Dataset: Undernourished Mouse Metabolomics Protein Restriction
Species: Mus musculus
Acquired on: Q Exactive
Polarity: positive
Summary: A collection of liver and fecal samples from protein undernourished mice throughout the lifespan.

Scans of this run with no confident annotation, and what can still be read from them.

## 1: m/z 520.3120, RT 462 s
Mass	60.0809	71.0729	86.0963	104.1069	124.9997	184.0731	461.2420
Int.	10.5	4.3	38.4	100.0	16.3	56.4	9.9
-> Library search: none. Formula: undetermined. Fragments with one fitting formula: 104.1069 C5H14NO+, 86.0963 C5H12N+, 60.0809 C3H10N+.

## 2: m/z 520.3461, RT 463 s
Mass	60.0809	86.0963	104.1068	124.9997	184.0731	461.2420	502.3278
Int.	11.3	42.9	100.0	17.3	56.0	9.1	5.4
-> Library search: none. Formula: undetermined. Fragments with one fitting formula: 104.1068 C5H14NO+, 86.0963 C5H12N+, 60.0809 C3H10N+.

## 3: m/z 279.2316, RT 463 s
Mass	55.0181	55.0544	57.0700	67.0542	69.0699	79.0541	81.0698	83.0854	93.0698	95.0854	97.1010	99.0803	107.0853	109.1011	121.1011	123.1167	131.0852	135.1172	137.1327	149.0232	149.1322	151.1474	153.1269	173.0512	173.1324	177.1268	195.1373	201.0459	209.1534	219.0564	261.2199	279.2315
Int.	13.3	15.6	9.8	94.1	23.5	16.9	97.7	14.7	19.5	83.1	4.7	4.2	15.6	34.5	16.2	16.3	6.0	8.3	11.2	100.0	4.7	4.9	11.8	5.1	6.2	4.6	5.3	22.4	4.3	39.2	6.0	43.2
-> Composition C18H31O2+; not identified further. Confidence 1.00.
Peak formulas, by exact mass: m/z 279.2315 precursor; m/z 261.2199 C18H29O+ (H2O lost); m/z 209.1534 C13H21O2+ (C5H10 lost); m/z 195.1373 C12H19O2+ (C6H12 lost); m/z 177.1268 C12H17O+; m/z 153.1269 C10H17O+; m/z 151.1474 C11H19+; m/z 149.1322 C11H17+; m/z 137.1327 C10H17+; m/z 135.1172 C10H15+; m/z 131.0852 C10H11+; m/z 123.1167 C9H15+; m/z 121.1011 C9H13+; m/z 109.1011 C8H13+; m/z 107.0853 C8H11+; m/z 99.0803 C6H11O+; m/z 97.1010 C7H13+; m/z 95.0854 C7H11+; m/z 93.0698 C7H9+; m/z 83.0854 C6H11+; m/z 81.0698 C6H9+; m/z 79.0541 C6H7+; m/z 69.0699 C5H9+; m/z 67.0542 C5H7+; m/z 57.0700 C4H9+; m/z 55.0544 C4H7+; m/z 55.0181 C3H3O+

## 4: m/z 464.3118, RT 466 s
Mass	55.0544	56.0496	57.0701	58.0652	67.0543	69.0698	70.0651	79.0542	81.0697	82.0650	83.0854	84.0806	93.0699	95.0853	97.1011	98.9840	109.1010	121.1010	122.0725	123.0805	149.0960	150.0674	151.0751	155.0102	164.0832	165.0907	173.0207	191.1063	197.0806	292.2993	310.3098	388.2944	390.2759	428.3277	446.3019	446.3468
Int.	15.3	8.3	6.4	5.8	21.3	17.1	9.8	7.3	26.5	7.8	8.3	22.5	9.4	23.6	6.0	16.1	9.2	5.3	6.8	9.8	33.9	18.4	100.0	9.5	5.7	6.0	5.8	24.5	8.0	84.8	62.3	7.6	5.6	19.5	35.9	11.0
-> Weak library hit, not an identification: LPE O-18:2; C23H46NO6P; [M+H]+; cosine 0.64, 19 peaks. Formula candidates: C25H42N3O5+ (score 0.61, explains 85%); C23H47NO6P+ (score 0.37, explains 92%). Top candidate: [M+H]+ of C25H41N3O5. If C25H42N3O5+: assigned ions: 446.3019 C25H40N3O4+, 388.2944 C23H38N3O2+, 292.2993 C20H38N+, 197.0806 C10H13O4+, 191.1063 C12H15O2+, 165.0907 C10H13O2+, 151.0751 C9H11O2+, 149.0960 C10H13O+, 123.0805 C8H11O+, 121.1010 C9H13+, 109.1010 C8H13+, 97.1011 C7H13+, 95.0853 C7H11+, 93.0699 C7H9+, 84.0806 C5H10N+, 83.0854 C6H11+, 82.0650 C5H8N+, 81.0697 C6H9+, 79.0542 C6H7+, 70.0651 C4H8N+, 69.0698 C5H9+, 67.0543 C5H7+, 58.0652 C3H8N+, 57.0701 C4H9+, 56.0496 C3H6N+, 55.0544 C4H7+. Neutral losses: H2O to 446.3019.

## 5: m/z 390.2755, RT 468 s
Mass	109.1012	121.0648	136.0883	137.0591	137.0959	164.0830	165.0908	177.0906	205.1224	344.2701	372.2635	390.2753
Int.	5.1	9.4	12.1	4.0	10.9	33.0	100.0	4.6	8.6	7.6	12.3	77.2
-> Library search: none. Formula candidates: C22H36N3O3+ (score 0.88, explains 97%). Top candidate: [M+H]+ of C22H35N3O3. If C22H36N3O3+: fragment formulas: 372.2635 C22H34N3O2+, 344.2701 C21H34N3O+, 205.1224 C13H17O2+, 177.0906 C11H13O2+, 165.0908 C10H13O2+, 137.0959 C9H13O+, 137.0591 C8H9O2+, 121.0648 C8H9O+, 109.1012 C8H13+.

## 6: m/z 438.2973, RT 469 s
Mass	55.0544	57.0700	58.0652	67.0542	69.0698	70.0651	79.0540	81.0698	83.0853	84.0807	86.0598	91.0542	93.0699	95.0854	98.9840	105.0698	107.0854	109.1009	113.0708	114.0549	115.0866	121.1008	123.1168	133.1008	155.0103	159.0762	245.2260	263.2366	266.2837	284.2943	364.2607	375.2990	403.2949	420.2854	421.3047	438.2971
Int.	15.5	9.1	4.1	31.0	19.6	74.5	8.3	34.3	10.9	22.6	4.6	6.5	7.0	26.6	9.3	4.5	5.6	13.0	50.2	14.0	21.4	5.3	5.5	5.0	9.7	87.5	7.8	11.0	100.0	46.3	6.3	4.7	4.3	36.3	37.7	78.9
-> Probably LPE O-16:1, C21H44NO6P, as [M+H]+. This scan alone may not settle the call. Confidence 0.78.
Peak formulas, by exact mass: m/z 438.2971 precursor; m/z 420.2854 C21H43NO5P+ (H2O lost); m/z 364.2607 C18H39NO4P+ (C3H6O2 lost); m/z 284.2943 C18H38NO+; m/z 266.2837 C18H36N+; m/z 263.2366 C18H31O+; m/z 245.2260 C18H29+; m/z 155.0103 C3H8O5P+; m/z 133.1008 C10H13+; m/z 123.1168 C9H15+; m/z 121.1008 C9H13+; m/z 114.0549 C5H8NO2+; m/z 109.1009 C8H13+; m/z 107.0854 C8H11+; m/z 105.0698 C8H9+; m/z 98.9840 H4O4P+; m/z 95.0854 C7H11+; m/z 93.0699 C7H9+; m/z 91.0542 C7H7+; m/z 86.0598 C4H8NO+; m/z 84.0807 C5H10N+; m/z 83.0853 C6H11+; m/z 81.0698 C6H9+; m/z 79.0540 C6H7+; m/z 70.0651 C4H8N+; m/z 69.0698 C5H9+; m/z 67.0542 C5H7+; m/z 58.0652 C3H8N+; m/z 57.0700 C4H9+; m/z 55.0544 C4H7+

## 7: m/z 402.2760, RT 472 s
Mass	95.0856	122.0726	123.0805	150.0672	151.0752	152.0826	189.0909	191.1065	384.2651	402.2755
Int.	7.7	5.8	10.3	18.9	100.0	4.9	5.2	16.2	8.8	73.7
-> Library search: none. Formula candidates: C21H41NO4P+ (score 0.58, explains 97%); C23H36N3O3+ (score 0.17, explains 97%). Top candidate: [M+H]+ of C21H40NO4P. If C21H41NO4P+: peaks explained: 384.2651 C21H39NO3P+, 123.0805 C8H11O+, 95.0856 C7H11+.

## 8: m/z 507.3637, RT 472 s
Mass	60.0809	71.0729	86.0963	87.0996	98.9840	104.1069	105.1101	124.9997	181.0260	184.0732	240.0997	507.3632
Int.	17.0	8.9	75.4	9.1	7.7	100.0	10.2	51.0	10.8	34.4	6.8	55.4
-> Probably LPC O-18:2, C26H52NO6P, as [M+H]+. The selected precursor is its M+1 isotope peak. Confidence 0.81.
